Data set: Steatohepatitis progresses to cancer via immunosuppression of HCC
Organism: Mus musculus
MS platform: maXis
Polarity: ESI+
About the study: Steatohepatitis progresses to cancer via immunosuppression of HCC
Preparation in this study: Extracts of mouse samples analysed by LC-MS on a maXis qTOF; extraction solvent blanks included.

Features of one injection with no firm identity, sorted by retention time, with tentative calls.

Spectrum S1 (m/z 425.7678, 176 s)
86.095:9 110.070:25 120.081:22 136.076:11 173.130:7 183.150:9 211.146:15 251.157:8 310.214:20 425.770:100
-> By mass alone: 136.076 C8H10NO+, 120.081 C8H10N+.

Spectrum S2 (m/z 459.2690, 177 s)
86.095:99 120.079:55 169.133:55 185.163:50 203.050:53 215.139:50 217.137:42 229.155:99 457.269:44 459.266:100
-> Unknown.

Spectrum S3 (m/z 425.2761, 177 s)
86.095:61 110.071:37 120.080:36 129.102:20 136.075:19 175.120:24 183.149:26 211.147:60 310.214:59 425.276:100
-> Ion formula probably C21H37N4O5+. This scan alone may not settle the call. (p = 0.70).
Annotated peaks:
  425.276 C21H37N4O5+ precursor
  211.147 C16H19+
  183.149 C10H19N2O+
  136.075 C8H10NO+
  129.102 C6H13N2O+
  120.080 C8H10N+
  110.071 C5H8N3+

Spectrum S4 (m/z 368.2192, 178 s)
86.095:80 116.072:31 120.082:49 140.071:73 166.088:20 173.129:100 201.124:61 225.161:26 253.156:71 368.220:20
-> Ion formula probably C18H30N3O5+. This scan alone may not settle the call.

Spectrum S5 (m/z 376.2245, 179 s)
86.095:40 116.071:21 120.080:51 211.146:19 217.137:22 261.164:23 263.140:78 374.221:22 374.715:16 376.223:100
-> Ion formula probably C20H30N3O4+.

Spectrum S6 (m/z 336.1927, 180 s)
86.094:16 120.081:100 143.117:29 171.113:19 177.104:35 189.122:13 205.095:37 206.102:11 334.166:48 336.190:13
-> C17H26N3O4+; most likely C17H25N3O4 as [M+H]+. No structure assigned.

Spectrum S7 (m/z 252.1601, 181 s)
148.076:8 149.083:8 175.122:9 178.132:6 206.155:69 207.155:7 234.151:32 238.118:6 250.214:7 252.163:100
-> No confident match or formula.

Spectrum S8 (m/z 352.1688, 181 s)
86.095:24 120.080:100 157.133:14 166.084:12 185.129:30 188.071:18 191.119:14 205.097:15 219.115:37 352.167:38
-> By mass alone: 157.133 C8H17N2O+, 120.080 C8H10N+, 86.095 C5H12N+.
